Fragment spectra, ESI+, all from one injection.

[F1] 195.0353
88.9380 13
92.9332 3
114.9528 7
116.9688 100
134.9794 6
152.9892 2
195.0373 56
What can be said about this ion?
Reads as inorganic or metal-containing ion. Confidence 0.80. RT 54 s.

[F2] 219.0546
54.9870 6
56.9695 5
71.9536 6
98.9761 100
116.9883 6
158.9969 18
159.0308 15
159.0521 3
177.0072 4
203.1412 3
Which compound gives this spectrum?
Reads as metal adduct ion. Confidence 0.60. RT 161 s.

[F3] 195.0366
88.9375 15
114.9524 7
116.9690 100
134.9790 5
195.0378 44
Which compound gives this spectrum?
Reads as inorganic or metal-containing ion. Confidence 0.80. RT 164 s.

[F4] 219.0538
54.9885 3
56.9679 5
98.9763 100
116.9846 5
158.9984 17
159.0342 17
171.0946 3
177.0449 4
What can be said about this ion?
Reads as metal adduct ion. Confidence 0.60. RT 171 s.

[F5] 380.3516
81.0710 6 C6H9+
95.0898 7
109.0998 4
133.0881 5
175.1464 5
195.1246 20
320.2214 8
345.3176 13 C24H41O+ (H2O + NH3 lost)
363.3266 94 C24H43O2+ (NH3 lost)
380.3503 100 C24H46NO2+ precursor
What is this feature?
Tentatively the lipid FA 24:3 (C24H42O2, [M+NH4]+). Confidence 0.51. RT 172 s.

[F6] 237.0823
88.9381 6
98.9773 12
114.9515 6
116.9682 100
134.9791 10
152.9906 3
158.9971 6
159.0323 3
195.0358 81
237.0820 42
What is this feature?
Reads as calcium adduct ion (CaC8H21O3S+). Confidence 0.93. RT 174 s.

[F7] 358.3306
97.1021 4 C7H13+
245.2245 10
253.2534 8 C17H33O+
256.9644 10
263.2367 13 C18H31O+ (C3H13NO2 lost)
281.2480 94 C18H33O2+ (C3H11NO lost)
299.2580 66 C18H35O3+ (C3H9N lost)
341.0937 87
341.3055 100 C21H41O3+ (NH3 lost)
358.3302 22 C21H44NO3+ precursor
What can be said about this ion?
Ion formula probably C21H44NO3+. Confidence 0.69. RT 207 s.

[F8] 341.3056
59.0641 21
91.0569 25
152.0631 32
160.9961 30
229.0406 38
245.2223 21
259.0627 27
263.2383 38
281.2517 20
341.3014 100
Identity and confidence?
Ion formula probably C21H41O3+. Another ion of the same compound would help confirm this. RT 228 s.

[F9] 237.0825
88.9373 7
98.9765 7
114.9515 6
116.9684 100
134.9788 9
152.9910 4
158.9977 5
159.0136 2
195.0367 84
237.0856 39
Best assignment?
Reads as calcium adduct ion (CaC8H21O3S+). Confidence 0.93. RT 272 s.

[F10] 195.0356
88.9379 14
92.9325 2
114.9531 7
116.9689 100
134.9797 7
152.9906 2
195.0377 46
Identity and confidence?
Reads as inorganic or metal-containing ion. Confidence 0.80. RT 297 s.

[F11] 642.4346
105.0707 14 C8H9+
385.2920 7
505.3509 8 C30H49O6+
519.3223 3
625.4078 100 C38H57O7+ (NH3 lost)
642.4323 34 C38H60NO7+ precursor
Best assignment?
Ion formula probably C38H60NO7+. Confidence 0.51. RT 300 s.
Ranked candidates for C38H56O7 [M+NH4]+: CCCCCCCCCCCCCCCC(=O)OCC(O)C1OC(c2ccc(C)cc2)OC2COC(c3ccc(C)cc3)OC21 (in silico): 0.10 | something else: 0.90

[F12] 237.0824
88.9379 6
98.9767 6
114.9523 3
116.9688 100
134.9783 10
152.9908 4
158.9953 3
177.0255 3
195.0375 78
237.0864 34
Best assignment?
Reads as calcium adduct ion (CaC8H21O3S+). Confidence 0.93. RT 302 s.

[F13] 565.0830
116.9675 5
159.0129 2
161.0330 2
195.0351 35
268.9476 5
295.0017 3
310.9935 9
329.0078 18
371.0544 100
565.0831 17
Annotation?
Formula candidates: C27H22N2O8PS+, score 0.10. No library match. RT 302 s.

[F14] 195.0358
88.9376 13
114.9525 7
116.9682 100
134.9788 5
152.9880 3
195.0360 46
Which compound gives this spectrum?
Reads as inorganic or metal-containing ion. Confidence 0.80. RT 308 s.

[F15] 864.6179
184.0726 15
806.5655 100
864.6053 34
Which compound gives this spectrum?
Tentatively the lipid Hex2Cer 34:1;O2 (C46H87NO13, [M+H]+). The selected precursor is its M+2 isotope peak. Confidence 0.51. RT 357 s.

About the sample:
Organism or sample type: Mus musculus
Sample metadata: genotype: db/db diabetic; method: positive ion mode; material: Kidney; health: diabetic
Data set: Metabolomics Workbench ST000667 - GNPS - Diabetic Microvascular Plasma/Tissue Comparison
